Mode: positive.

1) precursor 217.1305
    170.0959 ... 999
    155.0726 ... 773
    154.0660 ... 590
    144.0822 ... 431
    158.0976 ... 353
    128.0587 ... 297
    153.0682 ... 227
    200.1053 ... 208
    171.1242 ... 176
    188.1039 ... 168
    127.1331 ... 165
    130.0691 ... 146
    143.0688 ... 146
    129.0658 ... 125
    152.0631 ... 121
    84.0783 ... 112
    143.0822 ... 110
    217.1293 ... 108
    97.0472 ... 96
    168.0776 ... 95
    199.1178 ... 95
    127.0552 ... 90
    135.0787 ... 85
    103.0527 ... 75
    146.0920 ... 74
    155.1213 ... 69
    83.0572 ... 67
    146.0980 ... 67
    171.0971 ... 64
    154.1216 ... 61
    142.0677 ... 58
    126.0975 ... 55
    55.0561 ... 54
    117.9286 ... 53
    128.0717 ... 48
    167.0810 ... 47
Ion formula probably C8H17N4O3+. May be an in-source fragment. Some main peaks are unassigned, so the spectrum may be mixed. Elutes at 8.1 min.

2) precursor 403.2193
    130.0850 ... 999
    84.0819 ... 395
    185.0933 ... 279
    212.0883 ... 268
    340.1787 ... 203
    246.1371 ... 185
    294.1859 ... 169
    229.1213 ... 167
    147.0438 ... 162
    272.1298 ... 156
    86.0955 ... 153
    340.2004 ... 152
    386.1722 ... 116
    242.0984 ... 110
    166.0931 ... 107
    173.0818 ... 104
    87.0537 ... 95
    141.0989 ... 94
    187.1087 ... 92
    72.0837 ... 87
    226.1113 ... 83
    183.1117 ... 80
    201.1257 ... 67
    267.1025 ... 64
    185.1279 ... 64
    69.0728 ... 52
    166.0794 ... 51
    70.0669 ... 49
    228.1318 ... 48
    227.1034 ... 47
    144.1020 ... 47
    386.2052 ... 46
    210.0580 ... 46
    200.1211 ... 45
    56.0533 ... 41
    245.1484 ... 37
Fragments with one fitting formula: 86.0955 C5H12N+, 84.0819 C5H10N+. Elutes at 8.1 min.

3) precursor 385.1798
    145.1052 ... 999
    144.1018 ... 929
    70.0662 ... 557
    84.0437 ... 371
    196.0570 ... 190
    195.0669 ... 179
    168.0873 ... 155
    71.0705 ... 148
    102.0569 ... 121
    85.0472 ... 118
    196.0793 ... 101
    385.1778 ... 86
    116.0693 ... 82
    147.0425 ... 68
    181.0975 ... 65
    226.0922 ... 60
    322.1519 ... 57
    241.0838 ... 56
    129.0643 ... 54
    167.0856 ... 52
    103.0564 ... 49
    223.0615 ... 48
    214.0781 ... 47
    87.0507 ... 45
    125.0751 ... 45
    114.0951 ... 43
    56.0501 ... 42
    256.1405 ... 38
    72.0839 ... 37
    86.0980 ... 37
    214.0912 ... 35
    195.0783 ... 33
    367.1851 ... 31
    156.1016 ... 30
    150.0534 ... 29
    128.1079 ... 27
Ion formula probably C17H26N3O7+. What was isolated is the M+1 isotope of that ion. (p = 0.73). Elutes at 8.1 min.

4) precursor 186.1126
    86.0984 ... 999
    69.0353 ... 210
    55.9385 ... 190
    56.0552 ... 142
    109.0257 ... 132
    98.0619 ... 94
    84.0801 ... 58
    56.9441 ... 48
Ion formula probably C9H16NO3+. Some main peaks are unassigned, so the spectrum may be mixed. Elutes at 8.1 min.

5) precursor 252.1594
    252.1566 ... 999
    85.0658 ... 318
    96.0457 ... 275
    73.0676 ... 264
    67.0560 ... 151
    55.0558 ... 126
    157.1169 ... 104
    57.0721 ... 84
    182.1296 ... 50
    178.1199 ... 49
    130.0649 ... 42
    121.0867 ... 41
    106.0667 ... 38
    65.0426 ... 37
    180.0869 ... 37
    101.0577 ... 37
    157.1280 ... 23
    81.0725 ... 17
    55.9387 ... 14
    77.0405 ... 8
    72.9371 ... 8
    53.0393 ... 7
Fragments with one fitting formula: 121.0867 C5H13O3+, 96.0457 C5H6NO+, 85.0658 C5H9O+. Elutes at 8.1 min.

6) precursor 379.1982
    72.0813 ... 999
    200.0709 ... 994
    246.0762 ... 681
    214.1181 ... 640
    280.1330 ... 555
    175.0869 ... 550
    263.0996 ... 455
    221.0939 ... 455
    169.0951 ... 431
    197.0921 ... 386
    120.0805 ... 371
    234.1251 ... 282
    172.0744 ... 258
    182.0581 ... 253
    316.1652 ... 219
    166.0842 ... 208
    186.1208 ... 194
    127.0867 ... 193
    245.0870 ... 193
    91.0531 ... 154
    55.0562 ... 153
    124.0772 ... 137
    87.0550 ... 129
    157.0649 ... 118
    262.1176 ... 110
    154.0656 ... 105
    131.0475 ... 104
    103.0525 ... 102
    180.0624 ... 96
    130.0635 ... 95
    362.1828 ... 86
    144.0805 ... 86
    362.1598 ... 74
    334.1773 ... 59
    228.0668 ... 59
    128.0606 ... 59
Likely Val-Asn-Phe, CC(C)C(N)C(=O)NC(CC(N)=O)C(=O)NC(Cc1ccccc1)C(=O)O or a close isomer (C18H26N4O5, [M+H]+). Class: Polypeptides. (p = 0.74). Elutes at 8.1 min.
Peaks:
- 72.0813: C4H10N+
- 87.0550: C3H7N2O+
- 120.0805: C8H10N+
- 127.0867: C6H11N2O+
- 131.0475: C7H5N3+•
- 144.0805: C10H10N+
- 154.0656: C11H8N+
- 157.0649: C11H9O+
- 175.0869: C10H11N2O+
- 180.0624: C4H10N3O5+
- 197.0921: C9H13N2O3+
- 200.0709: C12H10NO2+
- 214.1181: C9H16N3O3+
- 221.0939: C11H13N2O3+
- 234.1251: C12H16N3O2+
- 245.0870: C8H13N4O5+
- 246.0762: C13H12NO4+
- 262.1176: C13H16N3O3+
- 280.1330: C16H16N4O+•
- 316.1652: C17H22N3O3+
- 334.1773: C17H24N3O4+
Ranked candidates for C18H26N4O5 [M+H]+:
- Val-Asn-Phe, CC(C)C(N)C(=O)NC(CC(N)=O)C(=O)NC(Cc1ccccc1)C(=O)O, p=74%
- none of these, p=26%

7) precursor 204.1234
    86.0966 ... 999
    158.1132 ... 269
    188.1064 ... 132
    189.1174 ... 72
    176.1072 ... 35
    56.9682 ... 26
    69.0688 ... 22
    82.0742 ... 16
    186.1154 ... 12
Ion formula probably C9H18NO4+. The call may need more than this one scan. (p = 0.60). Elutes at 8.1 min.
Peaks:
- 86.0966: C5H12N+

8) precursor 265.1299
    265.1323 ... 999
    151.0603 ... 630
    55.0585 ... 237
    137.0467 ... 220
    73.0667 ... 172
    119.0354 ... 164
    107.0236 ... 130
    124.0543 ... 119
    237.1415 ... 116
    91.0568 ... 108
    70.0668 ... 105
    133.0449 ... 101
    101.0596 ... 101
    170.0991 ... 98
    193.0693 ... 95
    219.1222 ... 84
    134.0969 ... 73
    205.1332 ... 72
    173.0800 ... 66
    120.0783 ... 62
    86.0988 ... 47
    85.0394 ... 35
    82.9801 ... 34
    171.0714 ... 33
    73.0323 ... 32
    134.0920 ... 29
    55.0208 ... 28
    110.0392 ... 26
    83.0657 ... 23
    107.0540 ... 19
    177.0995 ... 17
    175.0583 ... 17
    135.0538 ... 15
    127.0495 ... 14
Fragments with one fitting formula: 134.0969 C9H12N+, 85.0394 C3H5N2O+. Elutes at 8.1 min.

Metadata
Source given for the study: vinegar
Mass spectrometer: Agilent 5977B,  TripleTOF5600
Material: commercial vinegar
Project: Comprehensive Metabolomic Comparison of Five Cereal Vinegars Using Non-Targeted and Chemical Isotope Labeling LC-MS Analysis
